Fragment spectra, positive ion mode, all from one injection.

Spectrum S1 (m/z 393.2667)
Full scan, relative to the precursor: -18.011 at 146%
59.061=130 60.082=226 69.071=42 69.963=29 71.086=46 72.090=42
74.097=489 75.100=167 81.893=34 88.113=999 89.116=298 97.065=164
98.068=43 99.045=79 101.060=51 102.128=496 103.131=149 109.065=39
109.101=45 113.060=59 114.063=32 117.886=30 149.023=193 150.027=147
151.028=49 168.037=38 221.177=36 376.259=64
Small ions: 113.060 C6H9O2+, 102.128 C6H16N+, 101.060 C5H9O2+, 99.045 C5H7O2+, 97.065 C6H9O+, 88.113 C5H14N+, 74.097 C4H12N+, 59.061 C2H7N2+. Retention time: 7.3 min. CE 30.

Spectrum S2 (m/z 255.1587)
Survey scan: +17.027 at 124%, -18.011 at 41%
69.071=170(C5H9+ (C9H14O4 lost)) 83.086=183(C6H11+ (C8H12O4 lost)) 93.070=159(C7H9+ (C7H14O4 lost)) 95.086=648(C7H11+ (C7H12O4 lost)) 97.065=999(C6H9O+ (C8H14O3 lost)) 99.045=509(C5H7O2+ (C9H16O2 lost))
99.081=161(C6H11O+ (C8H12O3 lost)) 101.060=308(C5H9O2+ (C9H14O2 lost)) 107.086=279(C8H11+ (C6H12O4 lost)) 109.065=343(C7H9O+ (C7H14O3 lost)) 109.102=406(C8H13+ (C6H10O4 lost)) 111.044=964(C6H7O2+ (C8H16O2 lost))
111.081=140(C7H11O+ (C7H12O3 lost)) 119.086=179(C9H11+ (C5H12O4 lost)) 121.101=342(C9H13+ (C5H10O4 lost)) 123.081=633(C8H11O+ (C6H12O3 lost)) 123.117=180(C9H15+ (C5H8O4 lost)) 135.081=148(C9H11O+ (C5H12O3 lost))
135.117=142(C10H15+ (C4H8O4 lost)) 137.096=323(C9H13O+ (C5H10O3 lost)) 139.075=160(C8H11O2+ (C6H12O2 lost)) 139.112=296(C9H15O+ (C5H8O3 lost)) 151.076=175(C9H11O2+ (C5H12O2 lost)) 159.117=178(C12H15+ (C2H8O4 lost))
167.107=559(C10H15O2+ (C4H8O2 lost)) 173.096=190(C12H13O+ (C2H10O3 lost)) 177.091=266(C11H13O2+ (C3H10O2 lost)) 179.107=280(C11H15O2+ (C3H8O2 lost)) 191.107=664(C12H15O2+ (C2H8O2 lost)) 191.180=150
195.138=311(C12H19O2+ (C2H4O2 lost)) 201.091=358 209.117=328(C12H17O3+ (C2H6O lost)) 219.102=343 237.112=204 237.185=189
C14H23O4+; most likely C14H22O4 as [M+H]+. No structure assigned. Retention time: 7.3 min. CE 30.

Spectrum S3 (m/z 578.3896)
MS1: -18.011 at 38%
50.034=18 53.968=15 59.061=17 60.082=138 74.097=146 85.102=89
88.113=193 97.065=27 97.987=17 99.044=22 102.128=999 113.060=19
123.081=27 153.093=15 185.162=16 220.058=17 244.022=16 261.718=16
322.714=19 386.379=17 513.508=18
Small ions: 102.128 C6H16N+, 88.113 C5H14N+, 85.102 C6H13+, 74.097 C4H12N+, 60.082 C3H10N+. Tentative formulas, best first: C29H56NO10+, score 0.46. Retention time: 7.3 min. CE 30.

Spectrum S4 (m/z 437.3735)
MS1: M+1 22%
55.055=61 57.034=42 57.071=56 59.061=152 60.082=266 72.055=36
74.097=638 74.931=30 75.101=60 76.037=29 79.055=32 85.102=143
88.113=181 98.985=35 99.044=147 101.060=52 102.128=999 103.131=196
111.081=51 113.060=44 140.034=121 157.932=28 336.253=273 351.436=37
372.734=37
Tentative formulas, best first: C26H49N2O3+, score 0.77. If right, neutral C26H48N2O3, [M+H]+. If C26H49N2O3+: fragments: 336.253 C20H34NO3+, 140.034 C6H6NO3+, 113.060 C6H9O2+, 111.081 C7H11O+, 102.128 C6H16N+, 101.060 C5H9O2+, 99.044 C5H7O2+, 88.113 C5H14N+, 85.102 C6H13+, 74.097 C4H12N+, 60.082 C3H10N+, 59.061 C2H7N2+, 57.071 C4H9+, 57.034 C3H5O+, 55.055 C4H7+. Retention time: 7.3 min. CE 30.

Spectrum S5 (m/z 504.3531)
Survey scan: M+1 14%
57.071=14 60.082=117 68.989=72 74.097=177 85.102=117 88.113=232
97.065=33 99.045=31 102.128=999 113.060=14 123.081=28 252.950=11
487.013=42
Tentative formulas, best first: C26H50NO8+, score 0.86. If C26H50NO8+: assigned ions: 102.128 C6H16N+, 88.113 C5H14N+, 85.102 C6H13+, 74.097 C4H12N+, 60.082 C3H10N+. Retention time: 7.3 min. CE 30.

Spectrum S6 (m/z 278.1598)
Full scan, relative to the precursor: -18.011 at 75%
55.055=53(C4H7+) 57.034=115(C3H5O+) 57.071=60(C4H9+) 59.050=44(C3H7O+) 60.082=76 69.071=94(C5H9+)
73.065=50(C4H9O+) 74.097=35 79.055=14 90.977=29 95.086=13 97.065=718(C6H9O+ (C6H15NO5 lost))
99.045=39 99.081=45(C6H11O+ (C6H13NO5 lost)) 101.060=165(C5H9O2+ (C7H15NO4 lost)) 102.128=30 109.065=72(C7H9O+ (C5H15NO5 lost)) 111.044=34
111.081=13 113.060=28 115.076=999(C6H11O2+ (C6H13NO4 lost)) 123.081=76(C8H11O+ (C4H13NO5 lost)) 125.060=261(C7H9O2+ (C5H15NO4 lost)) 127.075=36
135.044=27 141.091=14 143.070=59(C7H11O3+ (C5H13NO3 lost)) 149.023=158(C8H5O3+ (C4H19NO3 lost)) 164.107=17 165.055=39
165.091=55(C10H13O2+ (C2H11NO4 lost)) 166.058=40 169.086=85(C9H13O3+ (C3H11NO3 lost)) 181.123=26 221.117=48 222.121=184
C12H24NO6+; most likely C12H20O6 as [M+NH4]+. No structure assigned. Retention time: 7.4 min. CE 30.

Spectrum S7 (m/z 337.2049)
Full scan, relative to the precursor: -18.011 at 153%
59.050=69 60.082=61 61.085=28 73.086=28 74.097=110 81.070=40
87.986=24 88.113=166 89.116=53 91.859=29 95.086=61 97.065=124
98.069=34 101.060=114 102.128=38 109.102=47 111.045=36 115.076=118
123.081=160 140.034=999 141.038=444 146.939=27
Small ions: 123.081 C8H11O+, 115.076 C6H11O2+, 101.060 C5H9O2+, 97.065 C6H9O+, 95.086 C7H11+, 88.113 C5H14N+, 74.097 C4H12N+, 60.082 C3H10N+, 59.050 C3H7O+. Retention time: 7.4 min. CE 30.

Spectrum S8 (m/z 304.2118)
55.055=55(C4H7+) 57.034=49(C3H5O+) 58.066=38 59.050=66(C3H7O+) 60.082=999 69.071=83(C5H9+)
71.050=65(C4H7O+) 74.097=454 81.070=38 83.050=44(C5H7O+) 85.029=68(C4H5O2+) 85.065=51(C5H9O+)
85.102=55(C6H13+) 88.113=301 90.977=47 91.055=122(C7H7+) 95.050=52(C6H7O+) 95.086=58(C7H11+)
97.065=105(C6H9O+) 99.045=161(C5H7O2+) 101.060=132(C5H9O2+) 102.128=530 103.039=44(C4H7O3+) 109.065=117(C7H9O+ (C8H21NO4 lost))
111.081=68(C7H11O+ (C8H19NO4 lost)) 111.117=340(C8H15+ (C7H15NO5 lost)) 113.060=101(C6H9O2+ (C9H21NO3 lost)) 121.101=45(C9H13+ (C6H17NO5 lost)) 123.081=114(C8H11O+ (C7H19NO4 lost)) 127.076=103(C7H11O2+ (C8H19NO3 lost))
139.075=41(C8H11O2+ (C7H19NO3 lost)) 139.111=64(C9H15O+ (C6H15NO4 lost)) 167.107=66(C10H15O2+ (C5H15NO3 lost)) 169.086=145 185.117=40(C10H17O3+ (C5H13NO2 lost)) 212.237=77
Tentative composition C15H30NO5+. The call may need more than this one scan. The spectrum may be mixed. Retention time: 7.5 min. CE 30.

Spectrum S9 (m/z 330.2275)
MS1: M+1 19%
57.071=16 60.082=476(C3H10N+) 69.071=14 71.086=13 74.097=417(C4H12N+) 83.086=12
85.102=67(C6H13+) 88.113=567(C5H14N+) 97.065=38 98.985=289 99.045=54(C5H7O2+) 102.128=999(C6H16N+)
103.131=10 109.065=34 109.102=17 111.044=14 111.081=16 113.060=40
121.101=12 123.081=49(C8H11O+) 125.060=11 125.096=14 137.096=11 169.086=50(C9H13O3+ (C8H19NO2 lost))
174.992=11 207.139=11 295.225=10
Tentative composition C17H32NO5+. This ion alone may not settle the call. Retention time: 7.5 min. CE 30.

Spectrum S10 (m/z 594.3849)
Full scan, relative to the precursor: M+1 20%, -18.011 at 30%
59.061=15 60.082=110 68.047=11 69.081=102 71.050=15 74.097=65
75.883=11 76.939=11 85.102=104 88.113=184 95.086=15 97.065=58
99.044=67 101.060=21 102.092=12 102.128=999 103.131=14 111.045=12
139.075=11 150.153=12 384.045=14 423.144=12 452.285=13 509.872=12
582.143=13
Tentative formulas, best first: C29H56NO11+, score 0.66. If C29H56NO11+: peaks explained: 99.044 C5H7O2+, 97.065 C6H9O+, 85.102 C6H13+. Retention time: 7.5 min. CE 30.

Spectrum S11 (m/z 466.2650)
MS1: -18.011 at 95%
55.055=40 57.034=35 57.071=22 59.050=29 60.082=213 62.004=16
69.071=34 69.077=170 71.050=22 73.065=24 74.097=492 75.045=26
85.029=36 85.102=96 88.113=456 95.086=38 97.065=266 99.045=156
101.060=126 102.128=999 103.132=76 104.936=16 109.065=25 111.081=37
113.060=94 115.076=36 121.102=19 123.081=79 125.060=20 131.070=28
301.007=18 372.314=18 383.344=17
Tentative formulas, best first: C21H40NO10+, score 0.75. If C21H40NO10+: peaks explained: 123.081 C8H11O+, 113.060 C6H9O2+, 101.060 C5H9O2+, 99.045 C5H7O2+, 97.065 C6H9O+, 85.102 C6H13+, 55.055 C4H7+. Retention time: 7.5 min. CE 30.

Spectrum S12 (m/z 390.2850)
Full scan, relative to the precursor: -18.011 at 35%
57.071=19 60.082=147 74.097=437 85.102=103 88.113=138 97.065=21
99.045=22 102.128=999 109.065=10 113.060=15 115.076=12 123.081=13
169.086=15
Small ions: 102.128 C6H16N+, 88.113 C5H14N+, 85.102 C6H13+, 74.097 C4H12N+, 60.082 C3H10N+. Tentative formulas, best first: C20H40NO6+, score 0.90. Retention time: 7.5 min. CE 30.

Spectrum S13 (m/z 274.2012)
60.082=797 69.912=69 74.097=527 88.113=999 95.086=62(C7H11+ (C7H17NO4 lost)) 97.065=123(C6H9O+ (C8H19NO3 lost))
99.045=112(C5H7O2+ (C9H21NO2 lost)) 99.081=83(C6H11O+ (C8H17NO3 lost)) 101.060=362(C5H9O2+ (C9H19NO2 lost)) 102.128=405 109.065=178(C7H9O+ (C7H19NO3 lost)) 109.102=53(C8H13+ (C6H15NO4 lost))
111.044=228(C6H7O2+ (C8H21NO2 lost)) 111.081=341(C7H11O+ (C7H17NO3 lost)) 113.060=450(C6H9O2+ (C8H19NO2 lost)) 115.076=33 121.101=77(C9H13+ (C5H15NO4 lost)) 123.081=134(C8H11O+ (C6H17NO3 lost))
123.117=28 147.117=58(C11H15+ (C3H13NO4 lost)) 151.112=89 155.107=29 169.086=141 169.122=100(C10H17O2+ (C4H11NO2 lost))
175.112=89(C12H15O+ (C2H13NO3 lost)) 179.107=33 181.086=57 183.101=84 183.138=70(C11H19O2+ (C3H9NO2 lost)) 193.122=458(C12H17O2+ (C2H11NO2 lost))
203.107=80 211.097=53 211.133=324(C12H19O3+ (C2H9NO lost)) 221.117=373 239.128=453 257.138=131
Tentative composition C14H28NO4+. The spectrum may be mixed. Retention time: 7.5 min. CE 30.

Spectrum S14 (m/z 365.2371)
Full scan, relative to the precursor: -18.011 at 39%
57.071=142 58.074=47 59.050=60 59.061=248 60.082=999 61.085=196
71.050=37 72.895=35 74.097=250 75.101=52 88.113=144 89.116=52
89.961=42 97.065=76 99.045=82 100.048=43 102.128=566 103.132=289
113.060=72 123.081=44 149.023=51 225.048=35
Small ions: 113.060 C6H9O2+, 102.128 C6H16N+, 99.045 C5H7O2+, 97.065 C6H9O+, 88.113 C5H14N+, 74.097 C4H12N+, 60.082 C3H10N+, 59.061 C2H7N2+. Retention time: 7.5 min. CE 30.

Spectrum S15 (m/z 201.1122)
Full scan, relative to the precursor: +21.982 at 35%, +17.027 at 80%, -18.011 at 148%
59.050=71(C3H7O+ (C7H10O3 lost)) 69.071=90(C5H9+ (C5H8O4 lost)) 81.071=220(C6H9+ (C4H8O4 lost)) 84.081=94 90.948=110 95.086=865(C7H11+ (C3H6O4 lost))
97.065=502(C6H9O+ (C4H8O3 lost)) 99.045=67(C5H7O2+ (C5H10O2 lost)) 99.081=72(C6H11O+ (C4H6O3 lost)) 100.113=191 101.060=103(C5H9O2+ (C5H8O2 lost)) 108.959=110
109.065=110(C7H9O+ (C3H8O3 lost)) 109.102=306(C8H13+ (C2H4O4 lost)) 111.081=85(C7H11O+ (C3H6O3 lost)) 113.060=512(C6H9O2+ (C4H8O2 lost)) 113.964=96 114.055=112
115.076=360(C6H11O2+ (C4H6O2 lost)) 119.086=458(C9H11+ (CH6O4 lost)) 123.081=866(C8H11O+ (C2H6O3 lost)) 125.060=186(C7H9O2+ (C3H8O2 lost)) 127.076=85(C7H11O2+ (C3H6O2 lost)) 131.974=78
137.096=866(C9H13O+ (CH2O2 + H2O lost)) 141.054=102(C7H9O3+ (C3H8O lost)) 141.091=95(C8H13O2+ (C2H4O2 lost)) 141.959=518 155.070=199(C8H11O3+ (C2H6O lost)) 155.107=558(C9H15O2+ (CH2O2 lost))
159.969=999 165.091=470(C10H13O2+ (2 H2O lost)) 177.980=83 183.101=299(C10H15O3+ (H2O lost)) 184.169=69 201.112=244(C10H17O4+ precursor)
Ion formula C10H17O4+; adduct and structure open. Retention time: 7.5 min. CE 30.

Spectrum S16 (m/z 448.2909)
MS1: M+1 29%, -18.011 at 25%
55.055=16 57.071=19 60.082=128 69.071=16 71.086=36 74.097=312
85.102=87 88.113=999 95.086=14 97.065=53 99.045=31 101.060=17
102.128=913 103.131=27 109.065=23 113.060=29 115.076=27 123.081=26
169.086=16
Tentative formulas, best first: C22H42NO8+, score 0.83. If C22H42NO8+: peaks explained: 97.065 C6H9O+, 85.102 C6H13+. Retention time: 7.6 min. CE 30.

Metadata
Source: Homo sapiens
MS platform: Thermo Q Exactive Orbitrap
Material: pancreatic cancer cells
Strain: MiaPaCa-2
Extract: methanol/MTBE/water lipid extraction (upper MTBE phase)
Run details: chromatography: Reversed phase; Cadenza CD-C18 HPLC column (3.0 μm) 2.0 mm i.d. x 150 mm length (Imtakt, CD025)
Project: The effects of cystine limitation stress adaptation (CLSA) to lipidomics changes in pancreatic cancer cells
